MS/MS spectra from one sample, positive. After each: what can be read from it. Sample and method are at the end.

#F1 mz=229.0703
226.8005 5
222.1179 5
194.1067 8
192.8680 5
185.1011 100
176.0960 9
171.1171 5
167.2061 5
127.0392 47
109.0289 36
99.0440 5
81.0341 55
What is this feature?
Tentative composition C10H13O6+. RT 358 s.
Peak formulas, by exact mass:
81.0341: C5H5O+ (loss of C5H8O5)
99.0440: C5H7O2+ (loss of C5H6O4)
109.0289: C6H5O2+ (loss of C4H8O4)
127.0392: C6H7O3+ (loss of C4H6O3)
Ranked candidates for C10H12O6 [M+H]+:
[(2S,6R)-6-acetyloxy-5-oxo-2H-pyran-2-yl]methyl acetate, CC(=O)OCC1C=CC(=O)C(OC(C)=O)O1 0.08
(5-acetyloxy-2,4-dioxocyclohexyl) acetate, CC(=O)OC1CC(OC(C)=O)C(=O)CC1=O 0.04
(4-acetyloxy-5-oxo-2H-pyran-2-yl)methyl acetate, CC(=O)OCC1C=C(OC(C)=O)C(=O)CO1 0.04
not listed 0.84

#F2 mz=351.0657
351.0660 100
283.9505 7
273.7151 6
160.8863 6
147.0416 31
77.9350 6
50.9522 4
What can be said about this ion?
Reads as inorganic or metal-containing ion. RT 319 s.

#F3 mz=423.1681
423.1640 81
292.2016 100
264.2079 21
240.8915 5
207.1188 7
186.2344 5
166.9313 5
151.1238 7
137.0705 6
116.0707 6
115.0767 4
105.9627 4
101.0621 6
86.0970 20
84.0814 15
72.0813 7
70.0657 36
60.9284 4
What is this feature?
By mass alone: 151.1238 C9H15N2+, 116.0707 C5H10NO2+, 86.0970 C5H12N+, 84.0814 C5H10N+, 72.0813 C4H10N+, 70.0657 C4H8N+. Often a marker: 86.0970 (leucine or isoleucine immonium), 84.0814 (lysine or pipecolate immonium), 70.0657 (proline immonium); isomers are possible. RT 210 s.

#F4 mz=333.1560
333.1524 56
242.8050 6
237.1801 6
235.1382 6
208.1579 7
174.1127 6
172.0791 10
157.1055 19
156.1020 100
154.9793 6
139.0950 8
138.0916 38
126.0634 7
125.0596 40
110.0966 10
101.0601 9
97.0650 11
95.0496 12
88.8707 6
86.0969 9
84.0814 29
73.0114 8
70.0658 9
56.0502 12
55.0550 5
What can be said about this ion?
Tentative composition C15H26NO5S+. The selected precursor is its M+1 isotope peak. RT 105 s.

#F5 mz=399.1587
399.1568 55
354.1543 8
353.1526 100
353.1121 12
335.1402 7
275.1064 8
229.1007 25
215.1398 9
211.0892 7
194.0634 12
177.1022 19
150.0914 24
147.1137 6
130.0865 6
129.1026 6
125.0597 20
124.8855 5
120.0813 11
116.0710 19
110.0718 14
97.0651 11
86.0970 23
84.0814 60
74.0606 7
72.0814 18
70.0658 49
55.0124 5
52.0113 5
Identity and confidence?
By mass alone: 150.0914 C9H12NO+, 130.0865 C6H12NO2+, 129.1026 C6H13N2O+, 125.0597 C7H9O2+, 120.0813 C8H10N+, 116.0710 C5H10NO2+, 110.0718 C5H8N3+, 97.0651 C6H9O+, 86.0970 C5H12N+, 84.0814 C5H10N+, 74.0606 C3H8NO+, 72.0814 C4H10N+, 70.0658 C4H8N+. Often a marker: 86.0970 (leucine or isoleucine immonium), 84.0814 (lysine or pipecolate immonium), 70.0658 (proline immonium); isomers are possible. Candidate ion formulas, none certain: C18H27N2O6S+ (85% of fragment height). RT 151 s.

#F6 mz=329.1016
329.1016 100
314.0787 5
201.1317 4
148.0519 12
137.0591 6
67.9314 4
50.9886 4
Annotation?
Tentative composition C18H17O6+. This scan alone may not settle the call. RT 356 s.
Peak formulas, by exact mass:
137.0591: C8H9O2+ (loss of C10H8O4)
148.0519: C9H8O2+•
314.0787: C17H14O6+•
329.1016: precursor
Ranked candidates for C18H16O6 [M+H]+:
COc1ccc(CC2COc3c(ccc4c3OCO4)C2=O)cc1O 0.07
COc1cc(CC2COc3c(ccc4c3OCO4)C2=O)ccc1O 0.03
COc1ccc(CCc2cc(=O)c3ccc(O)c(O)c3o2)cc1O 0.03
not listed 0.87

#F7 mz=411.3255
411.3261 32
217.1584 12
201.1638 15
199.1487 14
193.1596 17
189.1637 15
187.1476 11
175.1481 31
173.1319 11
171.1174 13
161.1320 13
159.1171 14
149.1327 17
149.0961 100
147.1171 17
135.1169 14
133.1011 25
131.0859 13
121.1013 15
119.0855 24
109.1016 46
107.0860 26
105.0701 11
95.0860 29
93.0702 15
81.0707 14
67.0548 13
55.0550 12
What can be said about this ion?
By mass alone: 171.1174 C13H15+, 159.1171 C12H15+, 149.1327 C11H17+, 147.1171 C11H15+, 135.1169 C10H15+, 133.1011 C10H13+, 131.0859 C10H11+, 121.1013 C9H13+, 119.0855 C9H11+, 109.1016 C8H13+, 107.0860 C8H11+, 105.0701 C8H9+, 95.0860 C7H11+, 93.0702 C7H9+, 81.0707 C6H9+, 67.0548 C5H7+, 55.0550 C4H7+. RT 367 s.

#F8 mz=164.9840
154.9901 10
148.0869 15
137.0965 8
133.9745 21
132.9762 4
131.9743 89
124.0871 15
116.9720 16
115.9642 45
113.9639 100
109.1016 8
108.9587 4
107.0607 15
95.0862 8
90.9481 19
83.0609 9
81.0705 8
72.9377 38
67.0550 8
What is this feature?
Likely iron adduct ion: FeC3H9O4+. RT 440 s.

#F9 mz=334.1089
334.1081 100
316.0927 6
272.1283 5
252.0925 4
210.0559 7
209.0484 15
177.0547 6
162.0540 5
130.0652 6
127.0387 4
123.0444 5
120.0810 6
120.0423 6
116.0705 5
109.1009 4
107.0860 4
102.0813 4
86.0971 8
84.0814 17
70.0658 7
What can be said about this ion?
Tentative composition C20H16NO4+. RT 198 s.
Peak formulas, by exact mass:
70.0658: C4H8N+
120.0810: C8H10N+
123.0444: C7H7O2+
127.0387: C6H7O3+
130.0652: C9H8N+
177.0547: C10H9O3+ (loss of C10H7NO)
209.0484: C13H7NO2+•
210.0559: C13H8NO2+ (loss of C7H8O2)
334.1081: precursor

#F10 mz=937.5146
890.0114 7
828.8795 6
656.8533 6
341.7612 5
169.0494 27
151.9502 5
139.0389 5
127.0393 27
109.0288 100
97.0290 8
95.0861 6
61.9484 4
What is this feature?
Ion C49H77O17+, likely [M+H]+ of C49H76O17; structure open. RT 384 s.
Peak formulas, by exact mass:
95.0861: C7H11+
97.0290: C5H5O2+
109.0288: C6H5O2+
127.0393: C6H7O3+
139.0389: C7H7O3+
169.0494: C8H9O4+

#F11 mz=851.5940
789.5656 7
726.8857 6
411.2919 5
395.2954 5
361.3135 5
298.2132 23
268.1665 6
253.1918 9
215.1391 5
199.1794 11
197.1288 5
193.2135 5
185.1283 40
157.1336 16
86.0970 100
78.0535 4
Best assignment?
By mass alone: 157.1336 C8H17N2O+, 86.0970 C5H12N+. Often a marker: 86.0970 (leucine or isoleucine immonium); isomers are possible. RT 345 s.

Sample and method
Source: Rattus norvegicus
Acquired on: Q Exactive
Sample metadata: method: C18 reverse phase, positive mode, Q Exactive; material: feces; treatment: prebiotic diet (GOS and polydextrose); extract: methanol-water methanol-water (1:1); latitude and longitude as deposited: 42.06 N, 87.67 W; time: time point 1; strain: Sprague Dawley
Project: ONR Primary - Stool and Plasma
